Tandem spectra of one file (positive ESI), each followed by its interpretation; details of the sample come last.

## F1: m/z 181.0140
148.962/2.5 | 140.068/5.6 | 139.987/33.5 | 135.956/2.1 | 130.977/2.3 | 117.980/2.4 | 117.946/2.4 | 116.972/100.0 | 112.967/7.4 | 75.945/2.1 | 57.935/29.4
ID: Likely inorganic or metal-containing ion. Eluted at 17.0 min. Energy setting: 40.

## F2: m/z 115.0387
82.821/23.1 | 76.689/19.9 | 73.013/28.3 | 69.034/29.3 [C4H5O+] | 55.055/100.0
ID: Likely formula C5H6O3 ([M+H]+, ion C5H7O3+). The spectrum may be mixed. Eluted at 17.4 min. Energy setting: 40.
Chance of each structure for C5H6O3 [M+H]+: 4,5-dimethyl-1,3-dioxol-2-one, Cc1oc(=O)oc1C 0.10; glutaric anhydride, O=C1CCCC(=O)O1 0.06; other 0.84

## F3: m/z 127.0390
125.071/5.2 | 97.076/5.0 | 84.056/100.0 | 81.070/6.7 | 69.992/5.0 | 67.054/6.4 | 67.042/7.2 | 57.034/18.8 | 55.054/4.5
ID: Ion formula probably C6H7O3+. Another ion of the same compound would help confirm this. Much of the strong signal is not assigned to this ion. The spectrum may be mixed. Eluted at 17.2 min. Energy setting: 40.

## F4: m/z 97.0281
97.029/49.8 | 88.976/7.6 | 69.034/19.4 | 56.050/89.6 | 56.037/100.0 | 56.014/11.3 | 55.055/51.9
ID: The ion is C5H5O2+. Another ion of the same compound would help confirm this. Much of the strong signal is not assigned to this ion. The spectrum may be mixed. Eluted at 17.4 min. Energy setting: 40.

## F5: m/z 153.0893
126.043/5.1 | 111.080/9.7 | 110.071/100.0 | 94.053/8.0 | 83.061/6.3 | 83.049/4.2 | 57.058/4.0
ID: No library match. No formula scored well. Eluted at 17.4 min. Energy setting: 40.

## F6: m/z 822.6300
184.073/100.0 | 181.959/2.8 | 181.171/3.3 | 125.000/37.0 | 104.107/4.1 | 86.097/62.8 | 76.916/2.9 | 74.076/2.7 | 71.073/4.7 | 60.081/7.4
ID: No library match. No formula scored well. Eluted at 16.8 min. Energy setting: 40.

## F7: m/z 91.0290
91.029/48.3 [C5H3N2+ precursor] | 66.022/3.1 | 65.026/7.7 | 64.018/8.0 [C4H2N+] | 52.019/100.0 [C3H2N+]
ID: Ion formula probably C5H3N2+. May be an in-source fragment. Eluted at 17.2 min. Energy setting: 40.

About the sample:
Species: Canis lupus familiaris
MS platform: Thermo Q Exactive Orbitrap
Run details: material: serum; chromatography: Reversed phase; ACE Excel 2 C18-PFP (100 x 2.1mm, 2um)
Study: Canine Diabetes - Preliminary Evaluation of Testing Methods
